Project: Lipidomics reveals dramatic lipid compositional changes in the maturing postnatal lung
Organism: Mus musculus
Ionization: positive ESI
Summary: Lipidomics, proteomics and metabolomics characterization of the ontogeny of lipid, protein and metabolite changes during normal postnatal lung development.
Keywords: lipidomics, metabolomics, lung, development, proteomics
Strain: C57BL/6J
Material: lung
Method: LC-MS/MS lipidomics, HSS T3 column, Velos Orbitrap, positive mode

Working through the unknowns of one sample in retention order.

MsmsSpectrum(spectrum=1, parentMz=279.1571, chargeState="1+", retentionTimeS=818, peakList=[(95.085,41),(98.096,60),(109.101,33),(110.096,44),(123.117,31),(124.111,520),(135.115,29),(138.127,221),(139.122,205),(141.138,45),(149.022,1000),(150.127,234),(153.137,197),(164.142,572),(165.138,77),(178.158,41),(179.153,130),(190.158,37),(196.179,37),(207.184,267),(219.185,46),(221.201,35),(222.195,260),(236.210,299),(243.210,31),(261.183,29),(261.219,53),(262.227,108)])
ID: Ion formula probably C16H23O4+.

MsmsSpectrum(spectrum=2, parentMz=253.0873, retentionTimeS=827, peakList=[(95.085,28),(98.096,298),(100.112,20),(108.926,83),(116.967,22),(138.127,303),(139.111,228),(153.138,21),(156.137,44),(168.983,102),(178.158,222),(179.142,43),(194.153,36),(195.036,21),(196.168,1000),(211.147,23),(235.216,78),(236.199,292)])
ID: Fragments with one fitting formula: 139.111 C9H15O+.

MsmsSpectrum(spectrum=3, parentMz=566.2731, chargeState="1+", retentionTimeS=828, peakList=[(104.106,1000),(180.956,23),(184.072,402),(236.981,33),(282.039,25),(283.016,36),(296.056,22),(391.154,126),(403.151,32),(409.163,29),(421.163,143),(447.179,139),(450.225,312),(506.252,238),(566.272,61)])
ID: Fragments with one fitting formula: 104.106 C5H14NO+. Formula candidates: C27H45NNaO8S+ 0.11.

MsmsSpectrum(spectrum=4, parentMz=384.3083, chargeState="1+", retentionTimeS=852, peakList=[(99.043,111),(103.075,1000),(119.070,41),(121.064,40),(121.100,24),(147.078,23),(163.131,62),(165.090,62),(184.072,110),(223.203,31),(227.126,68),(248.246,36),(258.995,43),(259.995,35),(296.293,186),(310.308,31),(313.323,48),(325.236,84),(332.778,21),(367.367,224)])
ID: Formula candidates: C22H42NO4+ 0.66. If right, neutral C22H41NO4, [M+H]+. Under C22H42NO4+: main product ions: 325.236 C19H33O4+, 296.293 C19H38NO+, 227.126 C12H19O4+, 165.090 C10H13O2+, 163.131 C8H19O3+, 121.064 C8H9O+, 119.070 C5H11O3+, 103.075 C5H11O2+, 99.043 C5H7O2+.

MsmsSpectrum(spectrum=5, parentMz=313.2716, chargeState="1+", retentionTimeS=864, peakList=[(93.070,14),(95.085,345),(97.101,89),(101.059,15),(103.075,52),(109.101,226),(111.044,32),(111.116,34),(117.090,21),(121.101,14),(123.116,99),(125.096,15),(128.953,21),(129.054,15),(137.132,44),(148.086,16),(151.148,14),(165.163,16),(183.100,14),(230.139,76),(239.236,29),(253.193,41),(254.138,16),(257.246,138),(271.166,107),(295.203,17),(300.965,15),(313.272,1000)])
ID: Likely the lipid MG 16:0 (C19H38O4, [M+H-H2O]+).
Assigned peaks: m/z 313.272 C19H37O3+ (precursor); m/z 257.246 C16H33O2+; m/z 239.236 C16H31O+; m/z 165.163 C12H21+; m/z 151.148 C11H19+; m/z 137.132 C10H17+; m/z 129.054 C6H9O3+; m/z 125.096 C8H13O+; m/z 123.116 C9H15+; m/z 121.101 C9H13+; m/z 117.090 C6H13O2+; m/z 111.116 C8H15+; m/z 111.044 C6H7O2+; m/z 109.101 C8H13+; m/z 103.075 C5H11O2+; m/z 101.059 C5H9O2+; m/z 97.101 C7H13+; m/z 95.085 C7H11+; m/z 93.070 C7H9+

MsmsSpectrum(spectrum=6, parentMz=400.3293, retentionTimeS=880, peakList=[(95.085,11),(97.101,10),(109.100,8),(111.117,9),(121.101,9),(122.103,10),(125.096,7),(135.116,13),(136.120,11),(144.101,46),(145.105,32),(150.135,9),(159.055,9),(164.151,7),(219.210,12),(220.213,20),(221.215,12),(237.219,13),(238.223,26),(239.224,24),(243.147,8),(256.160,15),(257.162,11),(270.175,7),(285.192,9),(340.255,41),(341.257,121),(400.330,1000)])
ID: Precursor loses C3H9N to 341.257. Fragments with one fitting formula: 144.101 C7H14NO2+, 135.116 C10H15+, 121.101 C9H13+, 111.117 C8H15+, 109.100 C8H13+, 97.101 C7H13+, 95.085 C7H11+.

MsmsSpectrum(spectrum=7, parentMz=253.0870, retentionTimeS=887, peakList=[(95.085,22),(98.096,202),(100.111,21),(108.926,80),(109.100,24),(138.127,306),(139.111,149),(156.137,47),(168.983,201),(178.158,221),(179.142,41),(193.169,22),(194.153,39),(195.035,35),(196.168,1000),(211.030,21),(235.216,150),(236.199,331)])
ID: Fragments with one fitting formula: 139.111 C9H15O+.

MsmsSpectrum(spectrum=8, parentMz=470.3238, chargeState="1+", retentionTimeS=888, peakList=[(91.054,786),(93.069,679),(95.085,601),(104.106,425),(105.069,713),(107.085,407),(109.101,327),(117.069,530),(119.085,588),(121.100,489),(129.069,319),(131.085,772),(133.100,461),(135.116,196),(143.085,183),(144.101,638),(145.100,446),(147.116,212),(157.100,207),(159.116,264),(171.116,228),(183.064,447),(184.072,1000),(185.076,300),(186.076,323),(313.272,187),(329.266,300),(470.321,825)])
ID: Fragments with one fitting formula: 171.116 C13H15+, 159.116 C12H15+, 157.100 C12H13+, 147.116 C11H15+, 145.100 C11H13+, 144.101 C7H14NO2+, 143.085 C11H11+, 135.116 C10H15+, 133.100 C10H13+, 131.085 C10H11+, 129.069 C10H9+, 121.100 C9H13+, 119.085 C9H11+, 117.069 C9H9+, 109.101 C8H13+, 107.085 C8H11+, 105.069 C8H9+, 104.106 C5H14NO+, 95.085 C7H11+, 93.069 C7H9+, 91.054 C7H7+. Formula candidates: C29H44NO4+ 0.37.

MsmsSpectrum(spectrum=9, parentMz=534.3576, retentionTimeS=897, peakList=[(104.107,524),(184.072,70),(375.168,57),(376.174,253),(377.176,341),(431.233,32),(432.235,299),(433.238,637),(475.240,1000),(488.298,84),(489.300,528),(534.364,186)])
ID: Precursor loses C2H7N to 489.300. Fragments with one fitting formula: 104.107 C5H14NO+.

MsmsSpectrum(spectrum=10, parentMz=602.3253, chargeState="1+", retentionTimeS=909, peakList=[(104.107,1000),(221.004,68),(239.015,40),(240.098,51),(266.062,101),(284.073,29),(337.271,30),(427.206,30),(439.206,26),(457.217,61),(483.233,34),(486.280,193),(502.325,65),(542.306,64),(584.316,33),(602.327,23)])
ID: Formula candidates: C26H53NO12P+ 0.63; C31H49NNaO9+ 0.36. If right, neutral C26H52NO12P, [M+H]+. Under C26H53NO12P+: peaks explained: 542.306 C24H49NO10P+, 486.280 C21H45NO9P+, 457.217 C19H38O10P+, 266.062 C5H17NO9P+, 240.098 C8H19NO5P+, 239.015 C3H12O10P+, 221.004 C3H10O9P+, 104.107 C5H14NO+.

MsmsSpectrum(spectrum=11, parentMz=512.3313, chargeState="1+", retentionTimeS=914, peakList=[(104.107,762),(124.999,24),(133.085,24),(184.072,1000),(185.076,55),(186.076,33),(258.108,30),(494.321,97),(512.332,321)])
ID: A weak lead: LPC 16:0;O, C24H50NO8P, [M+H]+.
Assigned peaks: m/z 512.332 C24H51NO8P+ (precursor); m/z 494.321 C24H49NO7P+; m/z 184.072 C5H15NO4P+; m/z 104.107 C5H14NO+

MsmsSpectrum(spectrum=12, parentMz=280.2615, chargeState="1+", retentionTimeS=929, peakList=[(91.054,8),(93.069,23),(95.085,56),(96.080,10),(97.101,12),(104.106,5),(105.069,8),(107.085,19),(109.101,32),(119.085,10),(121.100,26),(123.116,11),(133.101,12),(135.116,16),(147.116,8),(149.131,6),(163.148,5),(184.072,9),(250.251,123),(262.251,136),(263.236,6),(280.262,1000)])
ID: A weak lead: SPB 18:2;O2, C18H35NO2, [M+H-H2O]+.
Assigned peaks: m/z 280.262 C18H34NO+ (precursor); m/z 263.236 C18H31O+; m/z 262.251 C18H32N+; m/z 250.251 C17H32N+; m/z 149.131 C11H17+; m/z 147.116 C11H15+; m/z 135.116 C10H15+; m/z 133.101 C10H13+; m/z 123.116 C9H15+; m/z 121.100 C9H13+; m/z 119.085 C9H11+; m/z 109.101 C8H13+; m/z 107.085 C8H11+; m/z 105.069 C8H9+; m/z 97.101 C7H13+; m/z 96.080 C6H10N+; m/z 95.085 C7H11+; m/z 93.069 C7H9+; m/z 91.054 C7H7+

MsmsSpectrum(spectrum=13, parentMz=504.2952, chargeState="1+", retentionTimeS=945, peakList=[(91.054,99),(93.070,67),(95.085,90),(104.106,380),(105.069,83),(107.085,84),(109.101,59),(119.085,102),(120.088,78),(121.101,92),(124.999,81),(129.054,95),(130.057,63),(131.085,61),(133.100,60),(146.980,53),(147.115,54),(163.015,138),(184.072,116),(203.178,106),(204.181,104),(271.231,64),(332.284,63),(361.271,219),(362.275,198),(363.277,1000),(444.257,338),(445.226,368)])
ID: Precursor loses C2H8NO4P to 363.277. Fragments with one fitting formula: 133.100 C10H13+, 131.085 C10H11+, 129.054 C6H9O3+, 121.101 C9H13+, 119.085 C9H11+, 109.101 C8H13+, 107.085 C8H11+, 105.069 C8H9+, 104.106 C5H14NO+, 95.085 C7H11+, 93.070 C7H9+, 91.054 C7H7+.

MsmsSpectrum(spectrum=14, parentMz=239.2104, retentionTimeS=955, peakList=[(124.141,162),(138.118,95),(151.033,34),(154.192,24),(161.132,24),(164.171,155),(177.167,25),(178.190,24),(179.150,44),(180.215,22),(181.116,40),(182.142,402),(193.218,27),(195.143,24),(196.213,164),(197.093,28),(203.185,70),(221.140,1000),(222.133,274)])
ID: Ion formula C14H27N2O+; adduct and structure open. A better scan would help confirm this. Much of the strong signal is not assigned to this ion.

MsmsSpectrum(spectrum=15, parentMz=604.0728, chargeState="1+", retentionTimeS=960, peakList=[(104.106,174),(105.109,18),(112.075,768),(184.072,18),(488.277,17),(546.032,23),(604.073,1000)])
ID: Fragments with one fitting formula: 112.075 C6H10NO+, 104.106 C5H14NO+. Formula candidates: C22H22NO19+ 0.73.

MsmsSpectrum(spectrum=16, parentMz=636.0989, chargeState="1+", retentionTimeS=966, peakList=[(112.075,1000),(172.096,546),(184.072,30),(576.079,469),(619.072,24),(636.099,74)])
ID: Precursor loses C2H4O2 to 576.079. Formula candidates: C23H26NO20+ 0.84. Under C23H26NO20+: peaks explained: 576.079 C21H22NO18+, 172.096 C8H14NO3+, 112.075 C6H10NO+.

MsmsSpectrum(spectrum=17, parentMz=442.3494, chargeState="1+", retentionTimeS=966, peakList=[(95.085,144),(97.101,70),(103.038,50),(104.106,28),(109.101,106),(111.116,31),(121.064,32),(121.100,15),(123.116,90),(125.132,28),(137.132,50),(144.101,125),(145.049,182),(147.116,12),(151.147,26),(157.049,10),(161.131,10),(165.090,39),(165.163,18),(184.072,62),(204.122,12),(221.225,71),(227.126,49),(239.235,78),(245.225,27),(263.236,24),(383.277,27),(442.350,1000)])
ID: Precursor loses C3H9N to 383.277. Fragments with one fitting formula: 165.163 C12H21+, 157.049 C7H9O4+, 151.147 C11H19+, 147.116 C11H15+, 144.101 C7H14NO2+, 137.132 C10H17+, 125.132 C9H17+, 123.116 C9H15+, 121.100 C9H13+, 121.064 C8H9O+, 111.116 C8H15+, 109.101 C8H13+, 104.106 C5H14NO+, 103.038 C4H7O3+, 97.101 C7H13+, 95.085 C7H11+.

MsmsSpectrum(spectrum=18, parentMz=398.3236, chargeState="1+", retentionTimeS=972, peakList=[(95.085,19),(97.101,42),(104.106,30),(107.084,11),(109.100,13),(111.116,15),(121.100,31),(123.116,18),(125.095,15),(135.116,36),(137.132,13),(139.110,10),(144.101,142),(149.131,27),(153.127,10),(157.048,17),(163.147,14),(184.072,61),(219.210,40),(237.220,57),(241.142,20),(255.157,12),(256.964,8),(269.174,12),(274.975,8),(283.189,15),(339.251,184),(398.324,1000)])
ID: Precursor loses C3H9N to 339.251. Fragments with one fitting formula: 163.147 C12H19+, 153.127 C10H17O+, 149.131 C11H17+, 144.101 C7H14NO2+, 137.132 C10H17+, 135.116 C10H15+, 125.095 C8H13O+, 123.116 C9H15+, 121.100 C9H13+, 111.116 C8H15+, 109.100 C8H13+, 107.084 C8H11+, 104.106 C5H14NO+, 97.101 C7H13+, 95.085 C7H11+.

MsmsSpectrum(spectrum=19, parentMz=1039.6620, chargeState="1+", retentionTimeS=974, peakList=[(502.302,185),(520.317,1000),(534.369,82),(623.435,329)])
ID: Ion formula probably C52H101N2O14P2+. A better scan would help confirm this. Much of the strong signal is not assigned to this ion.
